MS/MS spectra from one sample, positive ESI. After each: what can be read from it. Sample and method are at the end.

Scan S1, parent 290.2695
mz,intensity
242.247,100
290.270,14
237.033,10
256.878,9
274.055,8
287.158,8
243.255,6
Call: Tentative composition C16H36NO3+. A better scan would help confirm this. (p = 0.87). Elutes at 5.4 min.
Assigned peaks: m/z 290.270 C16H36NO3+ precursor; m/z 242.247 C15H32NO+ (loss of CH4O2)

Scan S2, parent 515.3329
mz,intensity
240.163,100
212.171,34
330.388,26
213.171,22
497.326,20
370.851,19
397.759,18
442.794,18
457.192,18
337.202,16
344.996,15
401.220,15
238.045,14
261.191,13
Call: Tentative composition C26H47N2O8+. Elutes at 6.3 min.

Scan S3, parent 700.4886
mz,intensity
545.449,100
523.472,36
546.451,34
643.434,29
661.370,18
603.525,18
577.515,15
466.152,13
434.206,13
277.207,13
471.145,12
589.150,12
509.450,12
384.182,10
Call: A weak lead: PE 31:0, C36H72NO8P, [M+Na]+. This ion alone may not settle the call. (p = 0.68). Elutes at 7.4 min.
Assigned peaks: m/z 577.515 C35H70NaO4+

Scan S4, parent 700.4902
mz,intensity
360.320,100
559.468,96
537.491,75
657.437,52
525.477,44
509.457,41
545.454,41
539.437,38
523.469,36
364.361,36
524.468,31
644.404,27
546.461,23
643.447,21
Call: Tentative composition C36H72NNaO8P+. This ion alone may not settle the call. Elutes at 9.3 min.

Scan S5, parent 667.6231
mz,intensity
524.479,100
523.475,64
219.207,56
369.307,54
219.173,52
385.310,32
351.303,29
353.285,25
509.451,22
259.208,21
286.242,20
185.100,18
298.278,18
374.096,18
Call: Tentative composition C42H83O5+. Some main peaks are unassigned, so the spectrum may be mixed. Elutes at 9.4 min.

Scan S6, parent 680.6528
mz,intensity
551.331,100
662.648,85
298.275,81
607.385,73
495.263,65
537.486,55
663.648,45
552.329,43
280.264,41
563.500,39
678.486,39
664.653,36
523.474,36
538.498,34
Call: Tentative composition C43H86NO4+. Some main peaks are unassigned, so the spectrum may be mixed. Elutes at 10.2 min.

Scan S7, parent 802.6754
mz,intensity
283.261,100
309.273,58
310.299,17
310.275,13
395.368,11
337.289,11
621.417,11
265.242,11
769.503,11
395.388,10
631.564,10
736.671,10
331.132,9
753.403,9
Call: Tentative composition C46H92NO9+. A better scan would help confirm this. Elutes at 10.5 min.

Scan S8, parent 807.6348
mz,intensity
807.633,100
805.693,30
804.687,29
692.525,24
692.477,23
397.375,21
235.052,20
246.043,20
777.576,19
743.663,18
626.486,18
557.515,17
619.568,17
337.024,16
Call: Tentative composition C46H88NaO9+. This ion alone may not settle the call. Elutes at 10.5 min.

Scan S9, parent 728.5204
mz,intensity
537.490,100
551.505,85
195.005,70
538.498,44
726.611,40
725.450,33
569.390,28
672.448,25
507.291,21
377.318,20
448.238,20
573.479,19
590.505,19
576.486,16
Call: Tentative formulas, best first: C40H75NO8P+ (68% of fragment height). Elutes at 10.9 min.

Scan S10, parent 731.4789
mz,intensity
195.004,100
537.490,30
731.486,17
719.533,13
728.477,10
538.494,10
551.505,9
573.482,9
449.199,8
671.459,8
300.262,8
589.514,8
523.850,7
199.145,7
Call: Ion C37H73NaO10P+, likely [M+Na]+ of C37H73O10P; structure open. Class: Glycerophospholipids. A better scan would help confirm this. (p = 0.87). Elutes at 12.0 min.
Assigned peaks: m/z 731.486 C37H73NaO10P+ precursor; m/z 671.459 C35H69NaO8P+ (loss of C2H4O2); m/z 589.514 C36H70NaO4+; m/z 551.505 C35H67O4+; m/z 195.004 C3H9NaO6P+

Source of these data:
Acquired on: maXis
Run details: run type: blank; method: C18 reversed phase, ESI, maXis Q-TOF
Study: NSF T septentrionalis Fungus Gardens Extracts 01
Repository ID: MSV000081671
